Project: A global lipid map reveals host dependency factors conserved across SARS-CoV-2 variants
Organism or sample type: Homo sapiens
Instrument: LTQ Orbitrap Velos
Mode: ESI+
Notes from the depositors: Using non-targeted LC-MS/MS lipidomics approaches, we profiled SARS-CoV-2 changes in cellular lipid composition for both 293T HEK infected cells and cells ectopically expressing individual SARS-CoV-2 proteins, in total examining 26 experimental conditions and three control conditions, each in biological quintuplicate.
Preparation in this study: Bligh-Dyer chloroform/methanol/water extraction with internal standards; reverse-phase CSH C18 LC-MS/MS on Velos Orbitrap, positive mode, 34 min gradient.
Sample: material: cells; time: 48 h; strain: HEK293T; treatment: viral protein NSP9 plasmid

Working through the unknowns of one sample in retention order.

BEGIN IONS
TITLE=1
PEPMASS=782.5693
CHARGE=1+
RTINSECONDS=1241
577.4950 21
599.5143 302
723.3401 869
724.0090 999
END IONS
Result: The ion is C42H82NNaO8P+. This scan alone may not settle the call. Some main peaks are unassigned, so the spectrum may be mixed.

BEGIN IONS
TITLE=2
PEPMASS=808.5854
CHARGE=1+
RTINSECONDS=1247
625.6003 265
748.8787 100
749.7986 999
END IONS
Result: The ion is C44H84NNaO8P+. This scan alone may not settle the call. Some main peaks are unassigned, so the spectrum may be mixed.

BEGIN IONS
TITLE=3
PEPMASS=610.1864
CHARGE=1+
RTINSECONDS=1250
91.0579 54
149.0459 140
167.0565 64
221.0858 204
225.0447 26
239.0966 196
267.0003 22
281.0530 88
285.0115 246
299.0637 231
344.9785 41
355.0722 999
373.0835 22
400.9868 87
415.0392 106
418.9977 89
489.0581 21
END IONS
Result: Likely siloxane background ion. Estimated probability 0.95.

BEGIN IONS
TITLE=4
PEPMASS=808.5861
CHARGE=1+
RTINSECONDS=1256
146.9828 999 C2H5NaO4P+
184.0745 55
265.2542 56 C18H33O+
467.2562 76 C23H41NaO6P+
504.3479 22
603.5387 438 C39H71O4+
625.5208 683
749.5140 189 C41H75NaO8P+ loss of C3H9N
808.5884 65 precursor
END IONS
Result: Ion formula probably C44H84NNaO8P+. Likely class: Glycerophospholipids. This scan alone may not settle the call. Estimated probability 0.75.

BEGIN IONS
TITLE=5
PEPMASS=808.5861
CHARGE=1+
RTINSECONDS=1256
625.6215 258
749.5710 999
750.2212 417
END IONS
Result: Ion formula probably C44H84NNaO8P+. This scan alone may not settle the call.

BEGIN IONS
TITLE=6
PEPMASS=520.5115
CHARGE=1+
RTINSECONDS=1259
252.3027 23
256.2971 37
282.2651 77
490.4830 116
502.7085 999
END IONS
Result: Ion formula probably C34H66NO2+. Some main peaks are unassigned, so the spectrum may be mixed.

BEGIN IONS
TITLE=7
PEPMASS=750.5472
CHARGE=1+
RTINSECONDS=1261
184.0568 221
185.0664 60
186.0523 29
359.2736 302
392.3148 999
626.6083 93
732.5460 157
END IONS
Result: Ion formula probably C43H77NO7P+. This scan alone may not settle the call.

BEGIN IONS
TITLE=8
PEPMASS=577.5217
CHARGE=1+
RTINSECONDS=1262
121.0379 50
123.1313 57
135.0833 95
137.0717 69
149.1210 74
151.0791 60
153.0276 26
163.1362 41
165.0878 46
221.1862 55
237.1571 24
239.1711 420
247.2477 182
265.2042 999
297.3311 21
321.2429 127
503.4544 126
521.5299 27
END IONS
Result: Ion formula probably C37H69O4+. This scan alone may not settle the call. Some main peaks are unassigned, so the spectrum may be mixed.

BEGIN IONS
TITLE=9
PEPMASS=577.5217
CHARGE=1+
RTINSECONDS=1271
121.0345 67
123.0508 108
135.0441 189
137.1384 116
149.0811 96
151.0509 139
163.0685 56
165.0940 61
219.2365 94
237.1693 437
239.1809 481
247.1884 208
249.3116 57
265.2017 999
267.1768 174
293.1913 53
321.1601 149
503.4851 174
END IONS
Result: Ion formula probably C37H69O4+. This scan alone may not settle the call. Some main peaks are unassigned, so the spectrum may be mixed.

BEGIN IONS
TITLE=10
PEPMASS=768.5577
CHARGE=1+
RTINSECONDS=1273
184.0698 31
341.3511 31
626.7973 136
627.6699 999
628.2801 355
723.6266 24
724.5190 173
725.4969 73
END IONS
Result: Ion formula probably C43H79NO8P+. Some main peaks are unassigned, so the spectrum may be mixed.

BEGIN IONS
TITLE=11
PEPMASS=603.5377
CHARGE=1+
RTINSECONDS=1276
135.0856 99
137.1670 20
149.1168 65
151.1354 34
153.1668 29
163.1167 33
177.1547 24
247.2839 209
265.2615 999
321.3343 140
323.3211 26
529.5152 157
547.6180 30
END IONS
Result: The ion is C39H71O4+. This scan alone may not settle the call. Some main peaks are unassigned, so the spectrum may be mixed.

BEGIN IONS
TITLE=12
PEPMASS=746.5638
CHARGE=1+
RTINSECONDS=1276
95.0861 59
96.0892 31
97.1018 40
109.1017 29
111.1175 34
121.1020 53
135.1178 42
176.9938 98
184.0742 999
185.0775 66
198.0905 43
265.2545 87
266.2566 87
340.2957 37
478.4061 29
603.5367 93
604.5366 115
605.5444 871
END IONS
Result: Precursor loses C2H8NO4P to 605.5444. By mass alone: 121.1020 C9H13+, 95.0861 C7H11+.

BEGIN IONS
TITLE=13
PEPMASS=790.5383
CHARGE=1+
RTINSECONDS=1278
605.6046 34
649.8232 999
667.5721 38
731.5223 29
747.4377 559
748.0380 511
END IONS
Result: Ion formula probably C43H78NNaO8P+. This scan alone may not settle the call. Some main peaks are unassigned, so the spectrum may be mixed.

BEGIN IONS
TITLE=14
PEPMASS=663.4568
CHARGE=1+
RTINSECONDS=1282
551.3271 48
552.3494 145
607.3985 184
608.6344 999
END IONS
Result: The ion is C42H64O4P+. This scan alone may not settle the call. Some main peaks are unassigned, so the spectrum may be mixed.

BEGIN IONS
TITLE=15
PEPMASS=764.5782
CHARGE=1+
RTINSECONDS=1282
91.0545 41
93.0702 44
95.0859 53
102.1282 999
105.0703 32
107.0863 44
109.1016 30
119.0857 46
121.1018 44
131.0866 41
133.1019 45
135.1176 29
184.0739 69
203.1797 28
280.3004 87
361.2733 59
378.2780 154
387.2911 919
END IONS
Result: By mass alone: 102.1282 C6H16N+, 95.0859 C7H11+.

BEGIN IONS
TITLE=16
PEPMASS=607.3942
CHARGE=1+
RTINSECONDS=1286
383.1430 29
439.2058 250 C26H32O4P+
495.2687 999 C30H40O4P+
551.3317 255 C34H48O4P+ loss of C4H8
END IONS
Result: Likely formula C38H55O4P ([M+H]+, ion C38H56O4P+). Likely class: Organic phosphoric acids and derivatives. Estimated probability 0.88.
Ranked candidates for C38H55O4P [M+H]+: 16% CC(C)(C)c1ccc(OP(=O)(Oc2ccc(C(C)(C)C)cc2C(C)(C)C)Oc2ccc(C(C)(C)C)cc2C(C)(C)C)cc1 (in silico); 4% (2-tert-butylphenyl) bis(2,4-ditert-butylphenyl) phosphate, CC(C)(C)c1ccc(OP(=O)(Oc2ccccc2C(C)(C)C)Oc2ccc(C(C)(C)C)cc2C(C)(C)C)c(C(C)(C)C)c1; 80% something else

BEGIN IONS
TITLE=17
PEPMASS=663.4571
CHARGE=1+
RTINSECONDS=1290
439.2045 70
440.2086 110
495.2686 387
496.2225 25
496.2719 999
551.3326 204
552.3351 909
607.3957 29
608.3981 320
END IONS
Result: [M+H]+ of C42H63O4P, probably Tris(2,4-di-tert-butylphenyl)phosphate, CC(C)(C)c1ccc(OP(=O)(Oc2ccc(C(C)(C)C)cc2C(C)(C)C)Oc2ccc(C(C)(C)C)cc2C(C)(C)C)c(C(C)(C)C)c1.

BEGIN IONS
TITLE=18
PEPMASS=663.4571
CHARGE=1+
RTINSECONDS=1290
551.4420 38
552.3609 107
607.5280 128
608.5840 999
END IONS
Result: The ion is C42H64O4P+. This scan alone may not settle the call. Some main peaks are unassigned, so the spectrum may be mixed.

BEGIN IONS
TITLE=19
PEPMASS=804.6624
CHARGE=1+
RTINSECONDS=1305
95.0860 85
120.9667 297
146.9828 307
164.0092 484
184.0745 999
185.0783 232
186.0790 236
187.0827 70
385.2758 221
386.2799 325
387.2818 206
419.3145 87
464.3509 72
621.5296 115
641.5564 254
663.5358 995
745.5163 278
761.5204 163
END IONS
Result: By mass alone: 95.0860 C7H11+.

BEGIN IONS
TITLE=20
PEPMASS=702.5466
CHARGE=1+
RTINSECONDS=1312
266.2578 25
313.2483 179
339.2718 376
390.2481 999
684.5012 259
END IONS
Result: Ion formula probably C39H77NO7P+. This scan alone may not settle the call.

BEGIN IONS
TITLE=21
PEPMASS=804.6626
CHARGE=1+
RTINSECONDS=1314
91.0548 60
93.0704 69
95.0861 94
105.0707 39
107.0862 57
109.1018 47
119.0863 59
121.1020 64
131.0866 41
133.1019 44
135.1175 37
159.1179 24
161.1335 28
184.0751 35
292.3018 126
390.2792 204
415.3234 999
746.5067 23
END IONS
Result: By mass alone: 121.1020 C9H13+, 119.0863 C9H11+, 107.0862 C8H11+, 95.0861 C7H11+, 93.0704 C7H9+, 91.0548 C7H7+.

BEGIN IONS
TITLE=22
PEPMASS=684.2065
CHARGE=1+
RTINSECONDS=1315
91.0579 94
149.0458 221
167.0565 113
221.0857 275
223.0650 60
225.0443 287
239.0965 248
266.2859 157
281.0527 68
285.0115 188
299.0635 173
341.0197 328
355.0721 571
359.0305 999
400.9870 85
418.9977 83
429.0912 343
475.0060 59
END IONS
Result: Likely siloxane background ion. Estimated probability 0.95.

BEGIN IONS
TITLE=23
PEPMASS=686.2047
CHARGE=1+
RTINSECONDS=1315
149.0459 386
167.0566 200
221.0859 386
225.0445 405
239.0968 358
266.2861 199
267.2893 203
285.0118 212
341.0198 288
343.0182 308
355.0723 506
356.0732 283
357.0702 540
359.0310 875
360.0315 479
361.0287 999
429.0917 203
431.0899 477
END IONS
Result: Likely siloxane background ion. Estimated probability 0.95.

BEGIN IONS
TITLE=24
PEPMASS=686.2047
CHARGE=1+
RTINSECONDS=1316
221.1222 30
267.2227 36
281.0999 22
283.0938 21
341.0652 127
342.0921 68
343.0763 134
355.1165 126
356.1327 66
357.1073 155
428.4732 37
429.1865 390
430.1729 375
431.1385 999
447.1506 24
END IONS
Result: Likely siloxane background ion. This scan alone may not settle the call. Estimated probability 0.93.

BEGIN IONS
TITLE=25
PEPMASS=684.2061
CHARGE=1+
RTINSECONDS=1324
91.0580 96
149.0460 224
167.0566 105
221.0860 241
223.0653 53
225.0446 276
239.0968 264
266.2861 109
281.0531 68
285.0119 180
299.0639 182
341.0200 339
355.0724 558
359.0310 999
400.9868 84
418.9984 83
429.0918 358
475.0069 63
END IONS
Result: Likely siloxane background ion. Estimated probability 0.95.
